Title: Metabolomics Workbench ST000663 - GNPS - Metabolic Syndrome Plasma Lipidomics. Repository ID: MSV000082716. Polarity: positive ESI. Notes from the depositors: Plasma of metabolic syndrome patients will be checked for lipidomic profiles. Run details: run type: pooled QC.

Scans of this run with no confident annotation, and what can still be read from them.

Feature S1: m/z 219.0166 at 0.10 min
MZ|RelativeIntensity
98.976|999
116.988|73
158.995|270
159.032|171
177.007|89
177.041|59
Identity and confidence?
Reads as metal adduct ion. Confidence 0.66.

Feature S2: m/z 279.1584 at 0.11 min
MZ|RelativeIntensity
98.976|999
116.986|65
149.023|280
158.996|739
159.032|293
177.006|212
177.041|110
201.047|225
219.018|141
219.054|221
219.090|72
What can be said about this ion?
Reads as calcium adduct ion (CaC10H27N2O4+). Confidence 0.73.

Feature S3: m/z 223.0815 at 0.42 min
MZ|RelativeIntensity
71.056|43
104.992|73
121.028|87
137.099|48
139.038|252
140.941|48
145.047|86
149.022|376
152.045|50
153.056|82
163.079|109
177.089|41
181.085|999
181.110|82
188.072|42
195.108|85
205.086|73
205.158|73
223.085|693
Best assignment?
Formula candidates: C9H11N4O3+, score 0.53. Top candidate: [M+H]+ of C9H10N4O3. If C9H11N4O3+: peaks explained: 152.045 C6H6N3O2+, 139.038 C7H7O3+, 121.028 C7H5O2+. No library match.

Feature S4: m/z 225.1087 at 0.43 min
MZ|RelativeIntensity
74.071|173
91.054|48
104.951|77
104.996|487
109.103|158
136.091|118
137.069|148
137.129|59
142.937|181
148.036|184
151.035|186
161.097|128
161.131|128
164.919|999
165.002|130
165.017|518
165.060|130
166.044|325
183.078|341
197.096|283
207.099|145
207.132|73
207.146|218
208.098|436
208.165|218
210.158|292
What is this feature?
Mass differences fit H2O to 207.099. By mass alone: 74.071 C2H8N3+. No formula scored well. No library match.

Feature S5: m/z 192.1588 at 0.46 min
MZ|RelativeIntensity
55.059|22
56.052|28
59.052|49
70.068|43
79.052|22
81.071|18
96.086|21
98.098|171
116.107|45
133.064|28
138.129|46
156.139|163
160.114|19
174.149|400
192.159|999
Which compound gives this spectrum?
Mass differences fit H2O to 174.149, 2 H2O to 156.139. No formula scored well. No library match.

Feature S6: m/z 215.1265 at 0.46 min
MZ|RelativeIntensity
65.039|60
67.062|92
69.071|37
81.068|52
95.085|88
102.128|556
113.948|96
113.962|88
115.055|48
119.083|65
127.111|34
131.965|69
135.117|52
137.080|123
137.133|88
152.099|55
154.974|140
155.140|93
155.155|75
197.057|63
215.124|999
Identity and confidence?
Mass differences fit C6H6 to 137.080. By mass alone: 135.117 C10H15+, 95.085 C7H11+, 65.039 C5H5+. No formula scored well. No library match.

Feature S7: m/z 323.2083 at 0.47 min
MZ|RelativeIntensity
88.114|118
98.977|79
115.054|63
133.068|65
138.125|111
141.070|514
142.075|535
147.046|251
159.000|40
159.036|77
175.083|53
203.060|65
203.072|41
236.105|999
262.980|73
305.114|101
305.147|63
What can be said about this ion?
By mass alone: 141.070 C11H9+, 115.054 C9H7+. No formula scored well. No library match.

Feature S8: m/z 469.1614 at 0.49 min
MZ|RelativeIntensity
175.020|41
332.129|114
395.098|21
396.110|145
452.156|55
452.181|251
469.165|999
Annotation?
Tentative composition C24H30KO7+. This ion alone may not settle the call.

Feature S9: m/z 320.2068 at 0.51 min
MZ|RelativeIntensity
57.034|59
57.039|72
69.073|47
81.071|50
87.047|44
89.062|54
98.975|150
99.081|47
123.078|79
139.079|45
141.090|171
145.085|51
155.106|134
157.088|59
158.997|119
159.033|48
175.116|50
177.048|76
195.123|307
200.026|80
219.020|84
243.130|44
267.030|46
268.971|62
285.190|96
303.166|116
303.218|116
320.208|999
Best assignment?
Tentative composition C15H30NO6+. A better scan would help confirm this.

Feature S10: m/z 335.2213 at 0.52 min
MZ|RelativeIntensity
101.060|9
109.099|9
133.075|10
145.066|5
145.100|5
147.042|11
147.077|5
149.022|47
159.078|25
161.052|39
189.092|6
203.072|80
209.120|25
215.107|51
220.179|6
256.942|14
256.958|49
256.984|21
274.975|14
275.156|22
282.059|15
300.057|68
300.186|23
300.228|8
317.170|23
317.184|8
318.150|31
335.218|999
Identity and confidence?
Mass differences fit H2O + NH3 to 300.186. By mass alone: 145.100 C11H13+, 101.060 C5H9O2+. No formula scored well. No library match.

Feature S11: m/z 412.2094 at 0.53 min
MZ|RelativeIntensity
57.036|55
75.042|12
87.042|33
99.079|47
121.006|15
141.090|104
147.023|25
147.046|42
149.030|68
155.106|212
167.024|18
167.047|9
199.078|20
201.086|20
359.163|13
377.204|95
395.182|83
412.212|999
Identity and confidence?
Tentative composition C17H35NO8P+. A better scan would help confirm this. Confidence 0.68.
Assigned peaks: 141.090 = C8H13O2+; 155.106 = C9H15O2+; 167.047 = C5H12O4P+; 359.163 = C17H28O6P+ loss of 2 H2O + NH3; 395.182 = C17H32O8P+ loss of NH3; 412.212 = precursor

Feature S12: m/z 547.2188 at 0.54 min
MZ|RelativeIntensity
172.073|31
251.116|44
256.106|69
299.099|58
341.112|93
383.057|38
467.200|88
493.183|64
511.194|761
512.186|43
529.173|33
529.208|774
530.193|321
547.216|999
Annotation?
Likely formula C29H30N4O7 ([M+H]+, ion C29H31N4O7+). Confidence 0.79.
Assigned peaks: 299.099 = C11H15N4O6+; 341.112 = C18H17N2O5+; 511.194 = C29H27N4O5+ loss of 2 H2O; 529.208 = C29H29N4O6+ loss of H2O; 530.193 = C29H28N3O7+ loss of NH3; 547.216 = precursor

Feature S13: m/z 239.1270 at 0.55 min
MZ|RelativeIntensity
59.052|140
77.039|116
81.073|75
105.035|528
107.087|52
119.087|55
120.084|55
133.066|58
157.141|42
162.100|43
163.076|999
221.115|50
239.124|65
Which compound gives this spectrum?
Likely formula C13H18O4 ([M+H]+, ion C13H19O4+). Likely class: Benzene and substituted derivatives. A better scan would help confirm this. Confidence 0.93.
Candidates for C13H18O4 [M+H]+, with the chance of each: 1-(2-hydroxypropoxy)propan-2-yl benzoate, CC(O)COCC(C)OC(=O)c1ccccc1 0.30; 3-(3-hydroxypropoxy)propyl benzoate, O=C(OCCCOCCCO)c1ccccc1 0.11; 2-(2-hydroxypropoxy)propyl benzoate, CC(O)COC(C)COC(=O)c1ccccc1 0.05; 1-(1-hydroxypropan-2-yloxy)propan-2-yl benzoate, CC(CO)OCC(C)OC(=O)c1ccccc1 0.05; 2-(1-hydroxypropan-2-yloxy)propyl benzoate, CC(CO)OC(C)COC(=O)c1ccccc1 0.03; other 0.46
Assigned peaks: 77.039 = C6H5+; 163.076 = C10H11O2+ loss of C3H8O2

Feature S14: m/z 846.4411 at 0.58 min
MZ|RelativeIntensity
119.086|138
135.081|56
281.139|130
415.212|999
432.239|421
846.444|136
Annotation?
By mass alone: 135.081 C9H11O+, 119.086 C9H11+. No formula scored well. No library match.

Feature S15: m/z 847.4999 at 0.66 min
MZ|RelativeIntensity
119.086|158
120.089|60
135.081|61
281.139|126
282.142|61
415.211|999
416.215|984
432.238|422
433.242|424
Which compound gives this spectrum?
By mass alone: 135.081 C9H11O+, 119.086 C9H11+. No formula scored well. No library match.

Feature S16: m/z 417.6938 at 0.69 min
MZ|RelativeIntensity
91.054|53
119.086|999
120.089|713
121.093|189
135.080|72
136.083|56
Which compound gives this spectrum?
By mass alone: 119.086 C9H11+, 91.054 C7H7+. No formula scored well. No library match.

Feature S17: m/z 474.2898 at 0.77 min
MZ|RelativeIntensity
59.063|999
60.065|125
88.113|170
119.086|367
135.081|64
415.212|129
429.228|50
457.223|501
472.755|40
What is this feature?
By mass alone: 135.081 C9H11O+, 119.086 C9H11+. No formula scored well. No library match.

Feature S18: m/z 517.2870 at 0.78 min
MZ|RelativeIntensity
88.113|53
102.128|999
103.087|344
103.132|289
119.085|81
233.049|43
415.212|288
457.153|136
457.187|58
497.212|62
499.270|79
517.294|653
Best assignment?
By mass alone: 119.085 C9H11+, 103.087 C4H11N2O+, 102.128 C6H16N+, 88.113 C5H14N+. No formula scored well. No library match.

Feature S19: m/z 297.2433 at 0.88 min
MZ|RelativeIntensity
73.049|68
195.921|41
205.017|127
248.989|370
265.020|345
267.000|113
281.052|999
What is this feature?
Reads as siloxane background ion. Confidence 0.95.
